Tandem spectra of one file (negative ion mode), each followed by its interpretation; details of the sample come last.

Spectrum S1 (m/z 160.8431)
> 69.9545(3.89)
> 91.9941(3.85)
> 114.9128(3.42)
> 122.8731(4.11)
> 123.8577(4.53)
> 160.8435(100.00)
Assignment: Likely inorganic or metal-containing ion. It comes off at 24.8 min. Collision energy 53.

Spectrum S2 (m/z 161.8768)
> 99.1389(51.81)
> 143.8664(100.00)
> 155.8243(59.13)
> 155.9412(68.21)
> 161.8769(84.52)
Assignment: Likely inorganic or metal-containing ion. It comes off at 15.6 min. Collision energy 53.

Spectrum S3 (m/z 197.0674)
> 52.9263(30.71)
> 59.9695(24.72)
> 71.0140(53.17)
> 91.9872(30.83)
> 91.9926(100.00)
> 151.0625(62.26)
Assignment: Precursor loses CH2O2 to 151.0625. It comes off at 7.3 min. Collision energy 53.

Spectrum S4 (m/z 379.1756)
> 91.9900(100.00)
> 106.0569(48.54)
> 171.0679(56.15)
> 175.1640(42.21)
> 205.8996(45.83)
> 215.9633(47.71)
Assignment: Best ion formula, uncertain: C15H28ClN4O5-. Another ion of the same compound would help confirm this. It comes off at 9.8 min. Collision energy 53.

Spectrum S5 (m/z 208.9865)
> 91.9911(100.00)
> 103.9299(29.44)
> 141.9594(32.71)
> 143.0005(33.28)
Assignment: Best ion formula, uncertain: C6H6ClO6-. Another ion of the same compound would help confirm this. It comes off at 7.1 min. Collision energy 53.

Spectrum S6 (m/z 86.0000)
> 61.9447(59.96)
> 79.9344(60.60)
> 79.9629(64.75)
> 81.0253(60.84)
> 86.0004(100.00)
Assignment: Likely inorganic or metal-containing ion. It comes off at 22.4 min. Collision energy 53.

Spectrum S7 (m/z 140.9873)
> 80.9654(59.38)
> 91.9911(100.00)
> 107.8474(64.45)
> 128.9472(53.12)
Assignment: Likely inorganic or metal-containing ion. It comes off at 10.6 min. Collision energy 53.

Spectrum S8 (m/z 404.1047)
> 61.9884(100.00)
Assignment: Best ion formula, uncertain: C12H22NO14-. It comes off at 11.7 min. Collision energy 53.

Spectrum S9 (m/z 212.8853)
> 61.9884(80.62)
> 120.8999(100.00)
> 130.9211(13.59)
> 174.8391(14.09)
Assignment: Likely inorganic or metal-containing ion. It comes off at 22.6 min. Collision energy 53.

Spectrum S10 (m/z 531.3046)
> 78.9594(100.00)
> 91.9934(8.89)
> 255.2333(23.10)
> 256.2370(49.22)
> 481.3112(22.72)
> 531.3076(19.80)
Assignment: Probably LPC 16:0, C24H50NO7P, as [M+Cl]-. The selected precursor is its M+1 isotope peak. It comes off at 9.1 min. Collision energy 53.

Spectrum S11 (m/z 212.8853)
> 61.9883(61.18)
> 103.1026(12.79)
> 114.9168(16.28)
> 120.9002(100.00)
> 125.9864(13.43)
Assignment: Likely inorganic or metal-containing ion. It comes off at 27.8 min. Collision energy 53.

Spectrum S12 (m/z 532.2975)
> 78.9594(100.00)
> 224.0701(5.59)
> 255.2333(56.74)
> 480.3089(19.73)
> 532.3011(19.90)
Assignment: Best ion formula, uncertain: C24H50ClNO7P-. The selected precursor is its M+2 isotope peak. It comes off at 9.1 min. Collision energy 53.

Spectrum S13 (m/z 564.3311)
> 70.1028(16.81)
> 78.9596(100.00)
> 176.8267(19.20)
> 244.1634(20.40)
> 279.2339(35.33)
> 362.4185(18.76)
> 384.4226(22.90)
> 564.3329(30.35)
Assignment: Ion C27H51NO9P-, likely [M+HCOO]- of C26H50NO7P; structure open. Likely class: Glycerophospholipids. A better scan would help confirm this. It comes off at 9.1 min. Collision energy 53.

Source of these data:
Mass spectrometer: Thermo Q Exactive Orbitrap
Study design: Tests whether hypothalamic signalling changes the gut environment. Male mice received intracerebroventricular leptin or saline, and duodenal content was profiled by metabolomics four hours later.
Run type: pooled QC
Sample metadata: treatment group: Quality Control; chromatography: HILIC; Merck SeQuant ZIC-HILIC (150 x 2.1 mm, 5 µm); sample source: Quality Control
Data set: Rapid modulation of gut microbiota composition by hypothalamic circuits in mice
